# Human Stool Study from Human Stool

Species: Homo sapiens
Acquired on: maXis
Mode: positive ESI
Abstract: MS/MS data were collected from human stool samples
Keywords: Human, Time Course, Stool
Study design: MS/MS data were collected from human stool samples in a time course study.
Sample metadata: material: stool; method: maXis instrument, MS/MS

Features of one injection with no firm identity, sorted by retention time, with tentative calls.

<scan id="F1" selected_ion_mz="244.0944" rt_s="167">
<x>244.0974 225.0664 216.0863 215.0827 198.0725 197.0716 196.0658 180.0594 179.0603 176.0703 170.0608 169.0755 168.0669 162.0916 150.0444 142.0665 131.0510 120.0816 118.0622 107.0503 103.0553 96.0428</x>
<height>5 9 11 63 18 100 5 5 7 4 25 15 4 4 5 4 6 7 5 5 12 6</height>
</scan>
Likely metal adduct ion.

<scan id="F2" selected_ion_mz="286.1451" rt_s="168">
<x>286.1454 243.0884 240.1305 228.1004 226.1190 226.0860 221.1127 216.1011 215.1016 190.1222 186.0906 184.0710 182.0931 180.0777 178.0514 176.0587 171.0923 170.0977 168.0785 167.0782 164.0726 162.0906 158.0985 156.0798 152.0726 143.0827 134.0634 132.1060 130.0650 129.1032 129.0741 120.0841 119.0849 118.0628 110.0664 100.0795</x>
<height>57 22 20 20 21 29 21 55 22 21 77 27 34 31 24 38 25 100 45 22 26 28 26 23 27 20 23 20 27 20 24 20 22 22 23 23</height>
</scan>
Small ions: 130.0650 C9H8N+, 119.0849 C9H11+. Possible markers: 130.0650 (indole methylene).

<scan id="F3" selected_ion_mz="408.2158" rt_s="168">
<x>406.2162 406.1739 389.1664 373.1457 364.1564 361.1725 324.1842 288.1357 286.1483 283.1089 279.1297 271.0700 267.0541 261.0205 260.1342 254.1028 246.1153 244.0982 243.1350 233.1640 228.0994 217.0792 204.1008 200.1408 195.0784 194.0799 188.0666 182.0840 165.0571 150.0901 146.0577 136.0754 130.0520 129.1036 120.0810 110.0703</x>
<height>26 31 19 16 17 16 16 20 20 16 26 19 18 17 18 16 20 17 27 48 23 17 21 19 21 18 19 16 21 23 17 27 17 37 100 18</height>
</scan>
Small ions: 136.0754 C8H10NO+, 120.0810 C8H10N+. Possible markers: 136.0754 (tyrosine immonium), 120.0810 (phenylalanine immonium).

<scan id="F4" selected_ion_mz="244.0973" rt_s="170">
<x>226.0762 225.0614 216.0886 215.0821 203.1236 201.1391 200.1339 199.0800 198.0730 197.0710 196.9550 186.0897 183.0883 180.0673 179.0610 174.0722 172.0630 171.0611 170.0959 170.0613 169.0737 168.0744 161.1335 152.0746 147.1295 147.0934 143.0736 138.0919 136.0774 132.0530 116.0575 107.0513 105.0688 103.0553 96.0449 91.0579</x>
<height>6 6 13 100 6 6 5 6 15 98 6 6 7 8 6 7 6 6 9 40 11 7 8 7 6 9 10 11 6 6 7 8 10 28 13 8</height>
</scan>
Small ions: 170.0959 C12H12N+, 105.0688 C8H9+.

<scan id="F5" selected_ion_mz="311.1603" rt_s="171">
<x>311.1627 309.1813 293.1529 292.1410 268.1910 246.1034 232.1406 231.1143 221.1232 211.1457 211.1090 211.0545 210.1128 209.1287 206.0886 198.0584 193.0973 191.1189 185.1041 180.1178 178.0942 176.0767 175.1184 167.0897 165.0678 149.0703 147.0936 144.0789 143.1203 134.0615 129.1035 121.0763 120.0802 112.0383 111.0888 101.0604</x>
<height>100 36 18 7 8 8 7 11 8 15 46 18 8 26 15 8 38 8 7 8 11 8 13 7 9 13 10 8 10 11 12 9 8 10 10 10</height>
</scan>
Small ions: 120.0802 C8H10N+, 112.0383 C5H6NO2+. Possible markers: 120.0802 (phenylalanine immonium).

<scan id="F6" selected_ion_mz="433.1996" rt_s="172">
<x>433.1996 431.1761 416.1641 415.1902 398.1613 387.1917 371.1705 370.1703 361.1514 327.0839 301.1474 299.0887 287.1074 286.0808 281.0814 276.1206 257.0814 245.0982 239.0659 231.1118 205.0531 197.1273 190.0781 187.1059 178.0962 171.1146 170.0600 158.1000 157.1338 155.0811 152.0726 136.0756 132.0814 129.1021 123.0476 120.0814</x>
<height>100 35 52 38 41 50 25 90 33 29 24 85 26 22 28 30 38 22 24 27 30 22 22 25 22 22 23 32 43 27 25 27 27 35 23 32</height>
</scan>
Losses from the precursor: H2O to 415.1902, H2O + NH3 to 398.1613. Small ions: 136.0756 C8H10NO+, 129.1021 C6H13N2O+. Possible markers: 136.0756 (tyrosine immonium). Formula candidates: C25H26FN4O2+ (72% of fragment height).

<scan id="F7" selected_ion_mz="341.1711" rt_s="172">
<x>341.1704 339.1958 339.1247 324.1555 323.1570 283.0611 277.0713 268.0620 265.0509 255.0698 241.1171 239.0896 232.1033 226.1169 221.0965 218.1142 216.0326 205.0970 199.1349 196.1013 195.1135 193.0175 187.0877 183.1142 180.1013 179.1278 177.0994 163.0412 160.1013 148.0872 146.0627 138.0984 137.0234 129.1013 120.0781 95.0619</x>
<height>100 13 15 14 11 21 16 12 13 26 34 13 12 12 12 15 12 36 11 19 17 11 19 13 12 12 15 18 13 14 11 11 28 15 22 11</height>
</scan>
Best ion formula, uncertain: C16H25N2O6+. A better scan would help confirm this.

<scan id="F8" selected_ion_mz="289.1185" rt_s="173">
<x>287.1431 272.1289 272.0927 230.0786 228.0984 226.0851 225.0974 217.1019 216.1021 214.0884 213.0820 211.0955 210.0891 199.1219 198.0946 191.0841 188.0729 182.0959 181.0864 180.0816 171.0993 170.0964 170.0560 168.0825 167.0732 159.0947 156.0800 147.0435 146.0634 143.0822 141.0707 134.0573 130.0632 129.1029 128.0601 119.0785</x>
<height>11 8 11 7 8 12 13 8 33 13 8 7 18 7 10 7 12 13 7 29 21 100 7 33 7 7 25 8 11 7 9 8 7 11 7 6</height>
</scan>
Losses from the precursor: NH3 to 272.0927. Small ions: 170.0964 C12H12N+, 156.0800 C11H10N+.

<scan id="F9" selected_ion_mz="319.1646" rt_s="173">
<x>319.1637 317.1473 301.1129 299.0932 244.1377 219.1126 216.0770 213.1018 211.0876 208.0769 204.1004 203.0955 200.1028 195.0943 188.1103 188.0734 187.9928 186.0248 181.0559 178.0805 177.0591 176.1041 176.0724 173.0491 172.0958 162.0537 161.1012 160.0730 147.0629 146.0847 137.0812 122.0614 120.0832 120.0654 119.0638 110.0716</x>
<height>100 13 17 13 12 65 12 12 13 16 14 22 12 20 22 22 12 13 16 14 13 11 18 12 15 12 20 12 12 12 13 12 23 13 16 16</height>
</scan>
Small ions: 120.0654 C4H10NO3+.

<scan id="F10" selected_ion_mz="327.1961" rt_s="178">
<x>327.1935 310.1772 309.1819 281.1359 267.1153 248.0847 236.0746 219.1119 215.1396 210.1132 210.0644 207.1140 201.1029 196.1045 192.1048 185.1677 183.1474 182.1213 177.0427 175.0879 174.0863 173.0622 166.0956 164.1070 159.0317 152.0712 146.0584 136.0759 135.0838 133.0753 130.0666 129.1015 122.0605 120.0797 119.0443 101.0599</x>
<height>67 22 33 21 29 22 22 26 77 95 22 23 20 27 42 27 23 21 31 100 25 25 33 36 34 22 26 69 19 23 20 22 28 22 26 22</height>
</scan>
Small ions: 164.1070 C10H14NO+, 136.0759 C8H10NO+, 120.0797 C8H10N+, 101.0599 C5H9O2+. Possible markers: 136.0759 (tyrosine immonium), 120.0797 (phenylalanine immonium).

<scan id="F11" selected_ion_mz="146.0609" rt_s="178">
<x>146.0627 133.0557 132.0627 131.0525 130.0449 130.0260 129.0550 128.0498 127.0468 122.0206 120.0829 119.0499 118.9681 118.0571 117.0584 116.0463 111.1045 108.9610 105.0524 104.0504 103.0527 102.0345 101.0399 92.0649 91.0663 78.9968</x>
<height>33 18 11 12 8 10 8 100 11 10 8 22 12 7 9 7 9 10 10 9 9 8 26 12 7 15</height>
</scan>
Losses from the precursor: H2O to 128.0498, HCN to 119.0499, CH3NO to 101.0399.

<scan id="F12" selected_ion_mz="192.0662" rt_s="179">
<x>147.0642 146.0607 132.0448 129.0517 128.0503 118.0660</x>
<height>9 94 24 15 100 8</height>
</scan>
Losses from the precursor: CH2O2 to 146.0607, C2H4O2 to 132.0448, CH2O2 + H2O to 128.0503.

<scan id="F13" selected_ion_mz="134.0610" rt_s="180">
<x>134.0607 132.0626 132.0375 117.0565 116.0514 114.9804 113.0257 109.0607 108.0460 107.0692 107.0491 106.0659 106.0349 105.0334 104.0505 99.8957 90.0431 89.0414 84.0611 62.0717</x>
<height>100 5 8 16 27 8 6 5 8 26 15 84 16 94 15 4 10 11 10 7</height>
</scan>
Losses from the precursor: H2O to 116.0514, HCN to 107.0491, CO to 106.0659, CH2O to 104.0505. Small ions: 107.0491 C7H7O+.

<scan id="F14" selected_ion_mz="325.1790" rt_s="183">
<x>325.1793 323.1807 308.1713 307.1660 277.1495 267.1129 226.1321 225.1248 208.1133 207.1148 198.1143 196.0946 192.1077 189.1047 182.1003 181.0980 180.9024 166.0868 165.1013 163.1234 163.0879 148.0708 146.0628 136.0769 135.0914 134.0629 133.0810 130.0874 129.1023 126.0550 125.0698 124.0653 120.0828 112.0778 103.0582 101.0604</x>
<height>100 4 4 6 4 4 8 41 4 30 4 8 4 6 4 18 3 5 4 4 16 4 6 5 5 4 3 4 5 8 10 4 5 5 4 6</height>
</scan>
Small ions: 129.1023 C6H13N2O+. Formula candidates: C13H29N2O5S+ (80% of fragment height).

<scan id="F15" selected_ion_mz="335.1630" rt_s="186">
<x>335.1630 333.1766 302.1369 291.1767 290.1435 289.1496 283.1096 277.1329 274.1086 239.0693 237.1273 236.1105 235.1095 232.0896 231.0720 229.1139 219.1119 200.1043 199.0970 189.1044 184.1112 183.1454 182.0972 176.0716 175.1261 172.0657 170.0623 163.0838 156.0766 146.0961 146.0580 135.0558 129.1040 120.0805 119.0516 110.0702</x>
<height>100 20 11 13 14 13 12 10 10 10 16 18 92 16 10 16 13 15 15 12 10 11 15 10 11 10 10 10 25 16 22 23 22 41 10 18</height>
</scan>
Losses from the precursor: C6H10O4 to 189.1044. Small ions: 146.0961 C10H12N+, 120.0805 C8H10N+. Possible markers: 120.0805 (phenylalanine immonium).

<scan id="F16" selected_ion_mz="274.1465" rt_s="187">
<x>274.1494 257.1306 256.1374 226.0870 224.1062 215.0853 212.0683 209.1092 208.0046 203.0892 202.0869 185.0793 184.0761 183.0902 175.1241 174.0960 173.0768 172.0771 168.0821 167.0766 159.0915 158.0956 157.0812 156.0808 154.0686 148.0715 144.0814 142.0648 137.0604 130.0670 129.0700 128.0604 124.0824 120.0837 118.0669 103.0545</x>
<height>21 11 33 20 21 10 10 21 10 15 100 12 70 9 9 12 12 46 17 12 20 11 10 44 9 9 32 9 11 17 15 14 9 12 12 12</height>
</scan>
Probably not a sample metabolite as such: calcium adduct ion, CaC15H24NO+.
